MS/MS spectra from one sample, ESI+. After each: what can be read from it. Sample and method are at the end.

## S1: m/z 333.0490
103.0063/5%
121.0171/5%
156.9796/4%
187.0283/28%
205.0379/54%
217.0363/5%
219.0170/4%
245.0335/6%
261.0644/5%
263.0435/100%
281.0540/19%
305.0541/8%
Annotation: Tentative formulas, best first: C10H13N4O7S+ (score 0.33, explains 79%). tR 169 s.

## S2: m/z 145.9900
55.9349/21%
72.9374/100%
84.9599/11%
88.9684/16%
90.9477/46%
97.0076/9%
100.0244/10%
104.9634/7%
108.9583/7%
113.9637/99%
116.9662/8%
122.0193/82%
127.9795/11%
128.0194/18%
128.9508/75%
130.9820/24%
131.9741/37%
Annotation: Likely inorganic or metal-containing ion. tR 19 s.

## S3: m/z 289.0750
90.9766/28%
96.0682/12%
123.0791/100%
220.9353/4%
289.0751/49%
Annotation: Tentative formulas, best first: C13H13N4O2S+ (score 0.46, explains 61%). tR 205 s.

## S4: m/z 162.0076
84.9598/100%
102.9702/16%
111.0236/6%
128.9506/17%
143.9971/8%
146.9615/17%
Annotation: Likely inorganic or metal-containing ion. tR 20 s.

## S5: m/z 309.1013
187.1376/5%
196.0878/7%
213.1136/100% (C12H13N4+)
214.1188/5%
295.0860/51% (C12H15N4O3S+)
298.7208/5%
309.1001/10% (C13H17N4O3S+ (precursor))
Annotation: C13H17N4O3S+; most likely C13H16N4O3S as [M+H]+. No structure assigned. tR 89 s.

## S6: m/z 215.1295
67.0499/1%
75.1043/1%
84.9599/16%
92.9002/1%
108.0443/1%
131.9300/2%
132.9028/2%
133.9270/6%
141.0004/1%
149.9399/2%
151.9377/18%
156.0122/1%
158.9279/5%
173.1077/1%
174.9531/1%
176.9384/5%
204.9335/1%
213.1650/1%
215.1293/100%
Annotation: Not annotated. tR 17 s.

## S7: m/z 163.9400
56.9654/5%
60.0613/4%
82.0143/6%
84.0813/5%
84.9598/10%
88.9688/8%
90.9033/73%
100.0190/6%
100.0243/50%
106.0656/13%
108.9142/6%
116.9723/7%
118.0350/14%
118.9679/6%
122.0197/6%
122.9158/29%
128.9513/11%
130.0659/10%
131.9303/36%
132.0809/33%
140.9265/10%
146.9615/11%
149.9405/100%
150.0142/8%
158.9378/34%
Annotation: Likely inorganic or metal-containing ion. tR 20 s.

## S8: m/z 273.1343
174.0514/5%
208.9549/7%
213.1144/6%
222.9457/5%
232.9281/21%
241.1082/100% (C13H13N4O+)
250.9382/8%
273.1342/94% (C14H17N4O2+ (precursor))
Annotation: Ion formula probably C14H17N4O2+. tR 196 s.

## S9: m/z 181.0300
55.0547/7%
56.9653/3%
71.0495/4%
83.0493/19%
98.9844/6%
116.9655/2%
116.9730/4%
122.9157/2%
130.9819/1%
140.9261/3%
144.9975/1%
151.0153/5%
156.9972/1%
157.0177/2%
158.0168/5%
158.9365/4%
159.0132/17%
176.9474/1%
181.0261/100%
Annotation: Unassigned. tR 21 s.

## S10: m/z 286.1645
58.0656/18% (C3H8N+)
81.0699/15% (C6H9+)
86.0601/64% (C4H8NO+)
112.0757/9% (C6H10NO+)
123.1168/100% (C9H15+)
168.1383/26% (C10H18NO+)
240.9101/6%
286.1642/7% (C14H24NO5+ (precursor))
Annotation: C14H24NO5+; most likely C14H23NO5 as [M+H]+. No structure assigned. tR 208 s.

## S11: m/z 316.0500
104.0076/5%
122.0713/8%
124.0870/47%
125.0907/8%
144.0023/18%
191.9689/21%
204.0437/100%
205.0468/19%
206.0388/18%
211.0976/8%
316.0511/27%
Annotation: Not annotated. tR 207 s.

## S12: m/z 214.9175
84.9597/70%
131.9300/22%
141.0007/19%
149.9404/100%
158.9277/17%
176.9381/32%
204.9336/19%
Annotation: Likely inorganic or metal-containing ion. tR 197 s.

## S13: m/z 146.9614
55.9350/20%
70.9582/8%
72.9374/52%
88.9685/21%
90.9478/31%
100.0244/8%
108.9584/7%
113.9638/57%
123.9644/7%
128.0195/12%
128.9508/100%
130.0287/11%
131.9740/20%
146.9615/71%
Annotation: Likely inorganic or metal-containing ion. tR 19 s.

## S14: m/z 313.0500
122.0712/6% (C6H8N3+)
124.0869/41% (C6H10N3+)
142.0054/22% (C6H5ClNO+)
189.9724/22% (C6H5ClNO2S+)
204.0438/100% (C11H9ClN2+•)
211.0977/8% (C12H11N4+)
313.0515/55% (C12H14ClN4O2S+ (precursor))
Annotation: Tentatively Cc1cc(C)nc(NS(=O)(=O)c2ccc(N)c(Cl)c2)n1 (C12H13ClN4O2S, [M+H]+). Class: Benzene and substituted derivatives. tR 206 s.
Possible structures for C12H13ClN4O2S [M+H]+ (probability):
Cc1cc(C)nc(NS(=O)(=O)c2ccc(N)c(Cl)c2)n1 (0.54)
Cc1cc(C)nc(NS(=O)(=O)c2ccc(N)cc2Cl)n1 (0.16)
Cc1cc(C)nc(NS(=O)(=O)c2ccc(NCl)cc2)n1 (0.04)
something else (0.26)

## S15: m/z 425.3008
58.0656/64% (C3H8N+)
84.0809/4% (C5H10N+)
101.9137/3%
103.0731/3%
104.0616/3%
123.1167/20% (C9H15+)
140.1432/32% (C9H18N+)
245.2026/4%
425.3008/100% (C23H41N2O5+ (precursor))
Annotation: C23H41N2O5+; most likely C23H40N2O5 as [M+H]+. No structure assigned. tR 214 s.
Possible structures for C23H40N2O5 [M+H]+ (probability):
CC(=O)C(C(=O)OC1CC(C)(C)NC(C)(C)C1)C(=O)OC1CC(C)(C)NC(C)(C)C1 (0.19)
CC1(C)CC(OC(=O)C(CC=O)C(=O)OC2CC(C)(C)NC(C)(C)C2)CC(C)(C)N1 (0.11)
something else (0.70)

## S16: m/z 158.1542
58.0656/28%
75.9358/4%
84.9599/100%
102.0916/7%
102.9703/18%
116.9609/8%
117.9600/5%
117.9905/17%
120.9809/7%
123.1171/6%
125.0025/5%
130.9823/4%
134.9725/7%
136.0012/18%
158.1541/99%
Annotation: Ion formula C9H20NO+; adduct and structure open. This scan alone may not settle the call. tR 17 s.

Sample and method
Source given for the study: C57BL/6N
MS platform: Q Exactive
Preparation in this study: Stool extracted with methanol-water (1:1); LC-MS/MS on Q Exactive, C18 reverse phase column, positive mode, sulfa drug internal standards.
Sample metadata: extract: methanol-water (1:1); method: C18 reverse phase, positive mode, Q Exactive; material: drinking water; time: surgery; latitude and longitude as deposited: 42.06 N, 87.67 W
Data set: ONR Primary - Stool
